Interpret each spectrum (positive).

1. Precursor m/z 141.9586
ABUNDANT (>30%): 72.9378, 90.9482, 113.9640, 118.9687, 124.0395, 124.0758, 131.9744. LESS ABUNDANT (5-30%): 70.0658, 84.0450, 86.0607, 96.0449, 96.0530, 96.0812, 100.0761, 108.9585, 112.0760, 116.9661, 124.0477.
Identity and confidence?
Reads as inorganic or metal-containing ion. (p = 0.80). Elutes at 4.3 min.

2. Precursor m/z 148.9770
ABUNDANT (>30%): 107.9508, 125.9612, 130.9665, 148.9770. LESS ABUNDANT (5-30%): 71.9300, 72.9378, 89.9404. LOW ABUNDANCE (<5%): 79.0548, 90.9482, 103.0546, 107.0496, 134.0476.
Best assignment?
Reads as iron adduct ion (FeC2H7NO3+). (p = 0.97). Elutes at 3.5 min.

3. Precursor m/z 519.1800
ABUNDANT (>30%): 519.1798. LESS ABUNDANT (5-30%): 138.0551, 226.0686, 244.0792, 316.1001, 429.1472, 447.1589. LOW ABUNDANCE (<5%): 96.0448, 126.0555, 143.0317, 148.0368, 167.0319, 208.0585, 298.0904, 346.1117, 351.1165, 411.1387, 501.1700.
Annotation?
Likely (NAG)(NAM)-None, CC(=O)NC1C(OC2C(CO)OC(O)C(NC(C)=O)C2OC(C)C(=O)O)OC(CO)C(O)C1O (C19H32N2O13, [M+Na]+). Likely class: Organooxygen compounds. (p = 0.75). Elutes at 3.6 min.
Structure candidates for C19H32N2O13 [M+Na]+, most likely first: (NAG)(NAM)-None, CC(=O)NC1C(OC2C(CO)OC(O)C(NC(C)=O)C2OC(C)C(=O)O)OC(CO)C(O)C1O, p=75%; CC(=O)NC(C=O)C(OC(C)C(=O)O)C(OC1OC(CO)C(O)C(O)C1NC(C)=O)C(O)CO, p=10%; beta-MurNAc-(1->4)-GlcpNAc, CC(=O)NC1C(O)OC(CO)C(OC2OC(CO)C(O)C(OC(C)C(=O)O)C2NC(C)=O)C1O, p=3%; none of these, p=12%
Annotated peaks: 96.0448 C5H6NO+; 126.0555 C6H8NO2+; 138.0551 C7H8NO2+; 143.0317 C4H8NaO4+; 148.0368 C6H7NNaO2+; 167.0319 C6H8NaO4+; 208.0585 C8H11NNaO4+; 226.0686 C8H13NNaO5+; 244.0792 C8H15NNaO6+; 298.0904 C11H17NNaO7+; 316.1001 C11H19NNaO8+; 346.1117 C12H21NNaO9+; 351.1165 C14H20N2NaO7+; 411.1387 C16H24N2NaO9+; 429.1472 C16H26N2NaO10+ (loss of C3H6O3); 447.1589 C16H28N2NaO11+ (loss of C3H4O2); 501.1700 C19H30N2NaO12+ (loss of H2O); 519.1798 C19H32N2NaO13+ precursor

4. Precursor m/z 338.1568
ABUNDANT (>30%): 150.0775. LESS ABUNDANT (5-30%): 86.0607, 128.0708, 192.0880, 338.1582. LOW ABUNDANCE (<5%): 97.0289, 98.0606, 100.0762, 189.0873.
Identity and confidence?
Likely formula C13H19N7O4 ([M+H]+, ion C13H20N7O4+). Likely class: Purine nucleosides. (p = 0.82). Elutes at 3.8 min.
Annotated peaks: 86.0607 C4H8NO+; 128.0708 C6H10NO2+; 150.0775 C6H8N5+; 192.0880 C8H10N5O+; 338.1582 C13H20N7O4+ precursor

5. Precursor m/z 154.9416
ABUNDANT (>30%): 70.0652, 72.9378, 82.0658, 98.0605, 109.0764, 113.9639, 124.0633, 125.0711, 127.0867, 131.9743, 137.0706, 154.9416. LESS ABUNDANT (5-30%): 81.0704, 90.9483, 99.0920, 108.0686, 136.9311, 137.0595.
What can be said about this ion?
Losses from the precursor: H2O to 136.9311. Formula: undetermined. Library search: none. Elutes at 3.9 min.

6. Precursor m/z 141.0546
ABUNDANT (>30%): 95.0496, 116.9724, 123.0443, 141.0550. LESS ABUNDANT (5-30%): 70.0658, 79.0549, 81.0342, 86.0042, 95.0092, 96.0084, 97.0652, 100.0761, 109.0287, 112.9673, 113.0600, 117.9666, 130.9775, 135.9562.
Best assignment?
Losses from the precursor: H2O to 123.0443, CO to 113.0600, CO2 to 97.0652, CH2O2 to 95.0496. By mass alone: 123.0443 C7H7O2+, 113.0600 C6H9O2+, 109.0287 C6H5O2+, 97.0652 C6H9O+, 96.0084 C4H2NO2+, 95.0496 C6H7O+, 81.0342 C5H5O+, 79.0549 C6H7+. Formula: undetermined. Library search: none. Elutes at 4.4 min.

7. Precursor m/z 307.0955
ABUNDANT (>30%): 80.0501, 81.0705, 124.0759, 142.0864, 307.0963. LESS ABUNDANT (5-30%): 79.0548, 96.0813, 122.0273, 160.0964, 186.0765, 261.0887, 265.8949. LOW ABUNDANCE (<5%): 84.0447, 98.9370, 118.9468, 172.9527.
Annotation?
Likely formula C11H18N2O6S ([M+H]+, ion C11H19N2O6S+). Likely class: Carboxylic acids and derivatives. (p = 0.87). Elutes at 3.9 min.
Annotated peaks: 79.0548 C6H7+; 80.0501 C5H6N+; 81.0705 C6H9+; 96.0813 C6H10N+; 122.0273 C3H8NO2S+; 124.0759 C7H10NO+; 142.0864 C7H12NO2+; 160.0964 C7H14NO3+; 186.0765 C8H12NO4+; 307.0963 C11H19N2O6S+ precursor

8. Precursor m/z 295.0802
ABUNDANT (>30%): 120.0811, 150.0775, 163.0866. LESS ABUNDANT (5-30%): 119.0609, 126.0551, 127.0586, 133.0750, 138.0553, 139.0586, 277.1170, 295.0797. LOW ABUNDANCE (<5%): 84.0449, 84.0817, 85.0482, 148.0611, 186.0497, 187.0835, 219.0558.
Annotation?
By mass alone: 150.0775 C6H8N5+, 138.0553 C7H8NO2+, 126.0551 C6H8NO2+, 120.0811 C8H10N+, 119.0609 C7H7N2+. Commonly read as 120.0811 (phenylalanine immonium), though other structures fit. Formula: undetermined. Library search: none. Elutes at 3.8 min.

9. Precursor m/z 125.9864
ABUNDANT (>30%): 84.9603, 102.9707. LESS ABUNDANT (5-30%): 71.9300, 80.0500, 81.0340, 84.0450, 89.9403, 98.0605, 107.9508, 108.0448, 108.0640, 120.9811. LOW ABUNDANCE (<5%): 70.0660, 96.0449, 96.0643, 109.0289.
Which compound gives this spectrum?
Reads as calcium adduct ion (CaC3H4NO2+). (p = 0.65). Elutes at 4.2 min.

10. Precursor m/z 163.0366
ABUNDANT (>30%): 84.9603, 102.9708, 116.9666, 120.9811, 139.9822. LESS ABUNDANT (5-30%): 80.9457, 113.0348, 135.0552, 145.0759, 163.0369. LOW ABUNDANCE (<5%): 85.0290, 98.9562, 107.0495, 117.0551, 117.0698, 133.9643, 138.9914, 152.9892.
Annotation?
The ion is C7H8NaO3+. This ion alone may not settle the call. Much of the strong signal is not assigned to this ion. Elutes at 4.1 min.

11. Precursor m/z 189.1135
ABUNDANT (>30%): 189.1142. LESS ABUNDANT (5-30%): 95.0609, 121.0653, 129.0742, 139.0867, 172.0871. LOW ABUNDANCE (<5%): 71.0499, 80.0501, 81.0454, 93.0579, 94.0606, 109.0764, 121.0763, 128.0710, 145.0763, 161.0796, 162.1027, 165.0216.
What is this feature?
Tentative composition C10H13N4+. Elutes at 3.9 min.

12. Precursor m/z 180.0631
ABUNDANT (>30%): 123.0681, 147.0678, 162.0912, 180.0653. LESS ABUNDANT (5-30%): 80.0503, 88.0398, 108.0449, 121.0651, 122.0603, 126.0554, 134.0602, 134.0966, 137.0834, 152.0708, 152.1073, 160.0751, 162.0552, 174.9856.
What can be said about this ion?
The ion is C7H11NNaO3+. This ion alone may not settle the call. Elutes at 3.4 min.

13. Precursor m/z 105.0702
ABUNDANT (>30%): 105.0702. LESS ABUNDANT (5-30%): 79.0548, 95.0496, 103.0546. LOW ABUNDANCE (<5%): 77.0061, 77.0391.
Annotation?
The ion is C8H9+. Elutes at 3.5 min.

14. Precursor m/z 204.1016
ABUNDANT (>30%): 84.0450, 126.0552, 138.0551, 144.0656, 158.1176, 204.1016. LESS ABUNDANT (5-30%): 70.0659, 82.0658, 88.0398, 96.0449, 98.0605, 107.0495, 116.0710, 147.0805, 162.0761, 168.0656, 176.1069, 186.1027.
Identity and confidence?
Losses from the precursor: CO to 176.1069, C6H6 to 126.0552. By mass alone: 138.0551 C7H8NO2+, 126.0552 C6H8NO2+, 116.0710 C5H10NO2+, 107.0495 C7H7O+, 98.0605 C5H8NO+, 96.0449 C5H6NO+, 88.0398 C3H6NO2+, 84.0450 C4H6NO+, 82.0658 C5H8N+. Commonly read as 84.0450 (glutamate or glutamine fragment), though other structures fit. Formula: undetermined. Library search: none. Elutes at 3.8 min.

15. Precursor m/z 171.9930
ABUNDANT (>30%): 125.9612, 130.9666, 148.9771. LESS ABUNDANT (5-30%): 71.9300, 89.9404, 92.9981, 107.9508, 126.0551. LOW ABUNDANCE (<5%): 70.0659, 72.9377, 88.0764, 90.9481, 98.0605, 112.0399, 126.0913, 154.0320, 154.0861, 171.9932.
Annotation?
Reads as inorganic or metal-containing ion. (p = 0.80). Elutes at 3.8 min.

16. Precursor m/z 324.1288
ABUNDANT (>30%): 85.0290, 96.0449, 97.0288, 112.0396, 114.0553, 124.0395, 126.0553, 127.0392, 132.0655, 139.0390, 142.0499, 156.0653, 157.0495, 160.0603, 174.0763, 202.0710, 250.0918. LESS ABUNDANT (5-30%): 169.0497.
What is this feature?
Tentative composition C12H22NO9+. (p = 0.81). Elutes at 4.0 min.
Annotated peaks: 85.0290 C4H5O2+; 96.0449 C5H6NO+; 97.0288 C5H5O2+; 112.0396 C5H6NO2+; 114.0553 C5H8NO2+; 124.0395 C6H6NO2+; 126.0553 C6H8NO2+; 127.0392 C6H7O3+; 132.0655 C5H10NO3+; 139.0390 C7H7O3+; 142.0499 C6H8NO3+; 156.0653 C7H10NO3+; 157.0495 C7H9O4+; 160.0603 C6H10NO4+; 169.0497 C8H9O4+; 174.0763 C7H12NO4+; 202.0710 C8H12NO5+; 250.0918 C9H16NO7+ (loss of C3H6O2)

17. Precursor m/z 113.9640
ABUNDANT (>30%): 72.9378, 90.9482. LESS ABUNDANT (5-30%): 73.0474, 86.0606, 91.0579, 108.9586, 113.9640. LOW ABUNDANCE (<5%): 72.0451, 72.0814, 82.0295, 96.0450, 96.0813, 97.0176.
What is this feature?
Reads as iron adduct ion (FeC2H4NO+). (p = 0.97). Elutes at 4.2 min.

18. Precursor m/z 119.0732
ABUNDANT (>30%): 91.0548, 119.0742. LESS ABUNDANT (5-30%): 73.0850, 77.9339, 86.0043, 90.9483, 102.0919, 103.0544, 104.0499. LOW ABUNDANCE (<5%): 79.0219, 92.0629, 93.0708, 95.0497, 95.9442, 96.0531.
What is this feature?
By mass alone: 104.0499 C7H6N+, 103.0544 C8H7+, 91.0548 C7H7+. Commonly read as 91.0548 (benzyl or tropylium), though other structures fit. Formula: undetermined. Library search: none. Elutes at 3.7 min.

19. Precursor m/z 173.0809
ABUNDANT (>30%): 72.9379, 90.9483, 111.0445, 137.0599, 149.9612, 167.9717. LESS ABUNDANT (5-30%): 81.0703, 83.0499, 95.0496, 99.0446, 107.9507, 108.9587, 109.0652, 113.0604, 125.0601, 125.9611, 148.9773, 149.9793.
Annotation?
Losses from the precursor: 2 H2O to 137.0599, C2H4O2 to 113.0604, CH2O2 + H2O to 109.0652. By mass alone: 125.0601 C7H9O2+, 113.0604 C6H9O2+, 111.0445 C6H7O2+, 109.0652 C7H9O+, 99.0446 C5H7O2+, 95.0496 C6H7O+, 81.0703 C6H9+. Formula: undetermined. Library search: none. Elutes at 3.6 min.

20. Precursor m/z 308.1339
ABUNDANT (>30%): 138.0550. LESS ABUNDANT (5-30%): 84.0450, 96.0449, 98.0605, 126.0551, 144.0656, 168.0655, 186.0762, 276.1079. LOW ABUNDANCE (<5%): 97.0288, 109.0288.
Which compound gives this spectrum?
Tentatively COC1OC(CO)C(O)C(OC(C)C(=O)O)C1NC(C)=O or a related isomer (C12H21NO8, [M+H]+). Likely class: Organooxygen compounds. (p = 0.52). Elutes at 4.1 min.
Structure candidates for C12H21NO8 [M+H]+, most likely first: COC1OC(CO)C(O)C(OC(C)C(=O)O)C1NC(C)=O, p=29%; none of these, p=71%
Annotated peaks: 84.0450 C4H6NO+; 96.0449 C5H6NO+; 98.0605 C5H8NO+; 109.0288 C6H5O2+; 126.0551 C6H8NO2+; 138.0550 C7H8NO2+; 144.0656 C6H10NO3+; 168.0655 C8H10NO3+; 186.0762 C8H12NO4+; 276.1079 C11H18NO7+ (loss of CH4O)

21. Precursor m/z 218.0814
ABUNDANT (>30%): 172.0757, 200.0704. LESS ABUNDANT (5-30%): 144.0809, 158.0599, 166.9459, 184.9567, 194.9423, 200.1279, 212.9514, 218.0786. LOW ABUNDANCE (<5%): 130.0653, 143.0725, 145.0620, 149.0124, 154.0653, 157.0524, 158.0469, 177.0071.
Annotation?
Likely formula C12H11NO3 ([M+H]+, ion C12H12NO3+). (p = 0.86). Elutes at 3.6 min.
Annotated peaks: 144.0809 C10H10N+ (loss of C2H2O3); 158.0599 C10H8NO+ (loss of C2H4O2); 172.0757 C11H10NO+ (loss of CH2O2); 200.0704 C12H10NO2+ (loss of H2O)

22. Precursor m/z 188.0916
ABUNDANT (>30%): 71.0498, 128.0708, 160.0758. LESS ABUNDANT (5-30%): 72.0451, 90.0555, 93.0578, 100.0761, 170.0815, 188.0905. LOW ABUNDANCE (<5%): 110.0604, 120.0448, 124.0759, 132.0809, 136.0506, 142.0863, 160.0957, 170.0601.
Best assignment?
Likely formula C8H13NO4 ([M+H]+, ion C8H14NO4+). (p = 0.72). Elutes at 4.1 min.
Annotated peaks: 71.0498 C4H7O+; 72.0451 C3H6NO+; 90.0555 C3H8NO2+ (loss of C5H6O2); 93.0578 C6H7N+•; 100.0761 C5H10NO+ (loss of C3H4O3); 128.0708 C6H10NO2+ (loss of C2H4O2); 142.0863 C7H12NO2+ (loss of CH2O2); 170.0815 C8H12NO3+ (loss of H2O); 188.0905 C8H14NO4+ precursor

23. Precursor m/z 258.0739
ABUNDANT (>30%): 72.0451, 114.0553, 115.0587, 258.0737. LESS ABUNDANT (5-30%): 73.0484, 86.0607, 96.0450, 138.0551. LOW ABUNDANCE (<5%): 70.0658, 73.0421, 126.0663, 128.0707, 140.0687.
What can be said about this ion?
Likely formula C12H13NO4 ([M+Na]+, ion C12H13NNaO4+). This ion alone may not settle the call. (p = 0.71). Elutes at 3.8 min.
Annotated peaks: 72.0451 C3H6NO+; 86.0607 C4H8NO+; 96.0450 C5H6NO+; 114.0553 C5H8NO2+; 128.0707 C6H10NO2+; 138.0551 C7H8NO2+; 258.0737 C12H13NNaO4+ precursor

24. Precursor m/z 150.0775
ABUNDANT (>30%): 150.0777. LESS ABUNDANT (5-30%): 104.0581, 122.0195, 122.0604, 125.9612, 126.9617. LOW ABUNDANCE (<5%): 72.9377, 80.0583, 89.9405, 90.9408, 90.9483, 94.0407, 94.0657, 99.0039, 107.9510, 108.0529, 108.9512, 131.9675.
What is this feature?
Tentative composition C6H8N5+. The call may need more than this one scan. Elutes at 3.5 min.

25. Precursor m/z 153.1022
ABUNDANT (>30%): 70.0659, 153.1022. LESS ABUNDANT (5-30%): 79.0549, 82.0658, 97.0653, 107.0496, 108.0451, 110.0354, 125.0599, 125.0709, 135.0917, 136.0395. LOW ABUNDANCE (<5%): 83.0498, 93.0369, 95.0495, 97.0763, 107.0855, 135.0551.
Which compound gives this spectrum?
Likely formula C8H12N2O ([M+H]+, ion C8H13N2O+). (p = 0.85). Elutes at 3.7 min.
Structure candidates for C8H12N2O [M+H]+, most likely first: N-prop-2-ynylpyrrolidine-2-carboxamide, C#CCNC(=O)C1CCCN1, p=37%; none of these, p=63%
Annotated peaks: 70.0659 C4H8N+ (loss of C4H5NO); 79.0549 C6H7+ (loss of C2H6N2O); 82.0658 C5H8N+ (loss of C3H5NO); 83.0498 C5H7O+ (loss of C3H6N2); 97.0653 C6H9O+ (loss of C2H4N2); 107.0496 C7H7O+ (loss of CH6N2); 108.0451 C6H6NO+ (loss of C2H7N); 125.0709 C6H9N2O+ (loss of C2H4); 135.0917 C8H11N2+ (loss of H2O); 153.1022 C8H13N2O+ precursor

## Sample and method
Mass spectrometer: Q Exactive
Run type: medium control
Medium: modified maltose-yeast extract-malt extract agar
Study: Metabolomics of plant pathogen Streptomyces sp. 11-1-2
Tags: Streptomyces, Phytotoxin, Plant pathogen, metabolomics
